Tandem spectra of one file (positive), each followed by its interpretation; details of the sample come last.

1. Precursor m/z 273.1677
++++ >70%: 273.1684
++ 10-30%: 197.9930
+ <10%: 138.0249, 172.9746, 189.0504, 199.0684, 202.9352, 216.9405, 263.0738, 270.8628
Ion formula C12H26NaO5+; adduct and structure open. This ion alone may not settle the call. Retention time: 2.3 min.

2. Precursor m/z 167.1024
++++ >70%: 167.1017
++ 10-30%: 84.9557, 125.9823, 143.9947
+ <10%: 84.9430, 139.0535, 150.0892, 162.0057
Best ion formula, uncertain: C6H11N6+. A better scan would help confirm this. Retention time: 2.0 min.

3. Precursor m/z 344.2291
++++ >70%: 327.2028 [C14H31O8+]
+++ 30-70%: 133.0798
++ 10-30%: 89.0538, 177.1093
+ <10%: 95.0465, 105.0196, 105.0343 [C7H5O+], 134.0857, 163.0677, 174.9647, 221.1465, 238.0824, 268.9535, 274.9660, 283.1685, 295.0350, 300.8546, 309.1839, 323.0956, 326.6895, 327.9266, 328.2182
Likely heptaethylene glycol, OCCOCCOCCOCCOCCOCCOCCO (C14H30O8, [M+NH4]+). Class: Organooxygen compounds. A better scan would help confirm this. (p = 0.89). Retention time: 1.6 min.
Structure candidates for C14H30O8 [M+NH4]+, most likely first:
heptaethylene glycol, OCCOCCOCCOCCOCCOCCOCCO 0.89
not listed 0.11

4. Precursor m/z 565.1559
++++ >70%: 565.1577 [C26H29O14+ (precursor)]
+++ 30-70%: 433.1143 [C21H21O10+]
++ 10-30%: 313.0730 [C10H17O11+], 397.0941
+ <10%: 149.0674, 177.0474, 279.0646 [C17H11O4+], 283.0580 [C16H11O5+], 284.0593, 285.0698, 293.0875 [C11H17O9+], 297.0758 [C17H13O5+], 309.0771 [C18H13O5+], 314.0776, 315.0754, 323.0885 [C19H15O5+], 337.0709 [C19H13O6+], 340.0578, 415.1030, 416.0989, 433.1562, 434.1140
[M+H]+ of C26H28O14; a weak lead is O=c1cc(-c2ccc(O)cc2)oc2c(C3OC(CO)C(O)C(O)C3OC3OC(CO)C(O)C3O)c(O)cc(O)c12 or something close to it. (p = 0.52). Retention time: 2.3 min.
Structure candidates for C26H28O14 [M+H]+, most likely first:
Isovitexin 2''-O-arabinoside, O=c1cc(-c2ccc(O)cc2)oc2cc(O)c(C3OC(CO)C(O)C(O)C3OC3OCC(O)C(O)C3O)c(O)c12 0.10
O=c1cc(-c2ccc(O)cc2)oc2c(C3OC(CO)C(O)C(O)C3OC3OCC(O)C(O)C3O)c(O)cc(O)c12 0.06
O=c1cc(-c2ccc(O)cc2)oc2c(C3OC(CO)C(O)C(O)C3OC3OC(CO)C(O)C3O)c(O)cc(O)c12 0.04
not listed 0.80

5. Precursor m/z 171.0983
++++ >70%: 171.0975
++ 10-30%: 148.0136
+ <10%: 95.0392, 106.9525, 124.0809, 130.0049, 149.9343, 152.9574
Best ion formula, uncertain: C7H16NaO3+. This ion alone may not settle the call. Retention time: 1.6 min.

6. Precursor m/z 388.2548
++++ >70%: 371.2277 [C16H35O9+]
+++ 30-70%: 133.0821
++ 10-30%: 89.0561, 372.2273, 388.2584
+ <10%: 147.0462, 149.0076, 149.0578 [C9H9O2+], 158.9850, 177.1114, 178.0603, 195.1257, 207.1346, 216.0409, 221.1368, 221.1603, 265.1578, 279.0617, 283.1803, 346.9806, 371.1703, 373.2218
Likely Octaethylene glycol, OCCOCCOCCOCCOCCOCCOCCOCCO (C16H34O9, [M+NH4]+). A better scan would help confirm this. (p = 0.85). Retention time: 1.8 min.
Structure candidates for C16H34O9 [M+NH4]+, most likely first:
Octaethylene glycol, OCCOCCOCCOCCOCCOCCOCCOCCO 0.85
not listed 0.15

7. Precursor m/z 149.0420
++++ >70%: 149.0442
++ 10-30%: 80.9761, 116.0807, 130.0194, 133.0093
Best ion formula, uncertain: C4H6N4NaO+. A better scan would help confirm this. Retention time: 2.4 min.

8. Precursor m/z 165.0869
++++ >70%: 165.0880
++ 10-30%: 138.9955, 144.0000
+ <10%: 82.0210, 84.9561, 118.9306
Best ion formula, uncertain: C8H14NaO2+. This ion alone may not settle the call. Retention time: 1.7 min.

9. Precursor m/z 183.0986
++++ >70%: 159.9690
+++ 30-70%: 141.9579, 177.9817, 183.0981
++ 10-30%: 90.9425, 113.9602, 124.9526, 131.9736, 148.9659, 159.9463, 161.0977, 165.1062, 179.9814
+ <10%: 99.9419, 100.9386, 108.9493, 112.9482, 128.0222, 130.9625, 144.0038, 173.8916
Reads as inorganic or metal-containing ion. (p = 0.80). Retention time: 1.3 min.

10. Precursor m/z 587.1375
++++ >70%: 587.1388 [C26H28NaO14+ (precursor)]
++ 10-30%: 455.0993 [C23H19O10+], 456.1010
+ <10%: 165.0366, 195.0266, 290.0622, 306.9922, 313.0714, 357.1741, 369.0465 [C15H13O11+], 374.9628, 383.0585, 391.0283, 401.0394, 405.0639, 420.8576, 422.0745, 437.0761, 438.0872, 467.0308, 492.3310, 507.9727
Best ion formula, uncertain: C26H28NaO14+. (p = 0.59). Retention time: 2.2 min.
Structure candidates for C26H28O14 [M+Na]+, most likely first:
Isovitexin 2''-O-arabinoside, O=c1cc(-c2ccc(O)cc2)oc2cc(O)c(C3OC(CO)C(O)C(O)C3OC3OCC(O)C(O)C3O)c(O)c12 0.07
O=c1cc(-c2ccc(O)cc2)oc2c(C3OC(CO)C(O)C(O)C3OC3OC(CO)C(O)C3O)c(O)cc(O)c12 0.07
not listed 0.86

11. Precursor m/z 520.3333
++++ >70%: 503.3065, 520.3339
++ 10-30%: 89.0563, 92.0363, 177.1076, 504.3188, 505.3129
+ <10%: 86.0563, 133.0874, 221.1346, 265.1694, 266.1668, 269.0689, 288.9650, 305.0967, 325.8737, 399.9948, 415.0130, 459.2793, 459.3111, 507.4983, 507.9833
Best ion formula, uncertain: C22H50NO12+. A better scan would help confirm this. Retention time: 2.3 min.

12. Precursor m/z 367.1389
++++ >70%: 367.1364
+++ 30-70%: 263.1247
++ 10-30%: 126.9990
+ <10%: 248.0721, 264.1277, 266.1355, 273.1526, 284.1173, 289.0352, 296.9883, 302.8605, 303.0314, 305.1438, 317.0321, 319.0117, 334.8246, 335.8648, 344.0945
Ion formula C16H24NaO8+; adduct and structure open. A better scan would help confirm this. Retention time: 1.8 min.

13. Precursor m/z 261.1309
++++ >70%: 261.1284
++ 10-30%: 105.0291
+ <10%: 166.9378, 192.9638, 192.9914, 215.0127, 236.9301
Ion formula C10H22NaO6+; adduct and structure open. This ion alone may not settle the call. Retention time: 1.3 min.

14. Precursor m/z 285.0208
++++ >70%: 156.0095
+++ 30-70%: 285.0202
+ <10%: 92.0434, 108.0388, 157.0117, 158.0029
Likely Sulfachloropyridazine, Nc1ccc(S(=O)(=O)Nc2ccc(Cl)nn2)cc1 (C10H9ClN4O2S, [M+H]+). (p = 0.86). Retention time: 2.2 min.
Structure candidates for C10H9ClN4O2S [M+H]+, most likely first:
Sulfachloropyridazine, Nc1ccc(S(=O)(=O)Nc2ccc(Cl)nn2)cc1 0.86
Sulfaclozine, Nc1ccc(S(=O)(=O)Nc2cncc(Cl)n2)cc1 0.04
not listed 0.10

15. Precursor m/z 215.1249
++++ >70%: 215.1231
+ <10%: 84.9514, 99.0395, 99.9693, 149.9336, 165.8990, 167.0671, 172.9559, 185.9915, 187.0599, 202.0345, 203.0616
Ion formula C9H20NaO4+; adduct and structure open. This ion alone may not settle the call. Retention time: 1.7 min.

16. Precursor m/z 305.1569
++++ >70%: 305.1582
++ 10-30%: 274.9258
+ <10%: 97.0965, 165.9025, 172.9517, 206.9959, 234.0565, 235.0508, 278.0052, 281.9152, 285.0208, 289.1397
Best ion formula, uncertain: C12H26NaO7+. This ion alone may not settle the call. Retention time: 1.5 min.

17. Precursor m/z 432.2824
++++ >70%: 415.2537 [C18H39O10+]
+++ 30-70%: 89.0544, 432.2840
++ 10-30%: 133.0833, 177.1108, 416.2592
+ <10%: 221.1408, 222.1399, 265.1634, 280.0074, 323.0358, 327.2078, 330.3737, 334.0556, 371.2321, 415.4171, 417.2558
Best ion formula, uncertain: C18H42NO10+. This ion alone may not settle the call. (p = 0.76). Retention time: 2.0 min.

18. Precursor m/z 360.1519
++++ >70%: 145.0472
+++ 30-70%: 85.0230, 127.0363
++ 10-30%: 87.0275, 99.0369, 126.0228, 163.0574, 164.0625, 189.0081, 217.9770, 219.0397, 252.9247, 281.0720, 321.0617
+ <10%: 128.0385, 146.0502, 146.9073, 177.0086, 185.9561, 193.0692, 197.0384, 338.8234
Best ion formula, uncertain: C12H26NO11+. Some main peaks are unassigned, so the spectrum may be mixed. Retention time: 0.3 min.

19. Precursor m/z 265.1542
++++ >70%: 177.0531 [C10H9O3+ feruloyl acylium]
+++ 30-70%: 145.0245, 265.1571
++ 10-30%: 149.0571, 248.1281 [C14H18NO3+]
+ <10%: 89.1008, 117.0360, 127.9986, 140.9888, 146.0273, 153.0861, 179.0633, 193.0002, 213.9690, 241.0255
Likely Feruloylputrescine, COc1cc(C=CC(=O)NCCCCN)ccc1O (C14H20N2O3, [M+H]+). A better scan would help confirm this. (p = 0.72). Retention time: 1.5 min.
Structure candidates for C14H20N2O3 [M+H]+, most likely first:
Feruloylputrescine, COc1cc(C=CC(=O)NCCCCN)ccc1O 0.72
COc1ccc(C=CC(=O)NCCCCN)cc1O 0.06
not listed 0.22

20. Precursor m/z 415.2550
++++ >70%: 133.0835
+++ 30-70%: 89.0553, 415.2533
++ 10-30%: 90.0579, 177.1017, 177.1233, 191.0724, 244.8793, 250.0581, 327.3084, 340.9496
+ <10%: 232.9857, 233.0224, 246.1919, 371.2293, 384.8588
Best ion formula, uncertain: C18H39O10+. Some main peaks are unassigned, so the spectrum may be mixed. Retention time: 2.0 min.

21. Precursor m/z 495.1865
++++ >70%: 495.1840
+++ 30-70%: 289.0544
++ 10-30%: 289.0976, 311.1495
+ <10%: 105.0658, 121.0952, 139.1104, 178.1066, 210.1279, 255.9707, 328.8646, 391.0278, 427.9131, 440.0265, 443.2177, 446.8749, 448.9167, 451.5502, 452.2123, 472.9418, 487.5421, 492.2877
Best ion formula, uncertain: C24H31O11+. A better scan would help confirm this. Retention time: 2.2 min.

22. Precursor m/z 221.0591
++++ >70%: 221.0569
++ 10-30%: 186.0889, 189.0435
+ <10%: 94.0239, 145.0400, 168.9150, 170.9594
Ion formula C10H10ClN4+; adduct and structure open. A better scan would help confirm this. Retention time: 1.3 min.

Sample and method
Sample origin: Citrus sinensis
Mass spectrometer: maXis 4G
Run details: material: leaf; extract: ethanol (100%)
Project: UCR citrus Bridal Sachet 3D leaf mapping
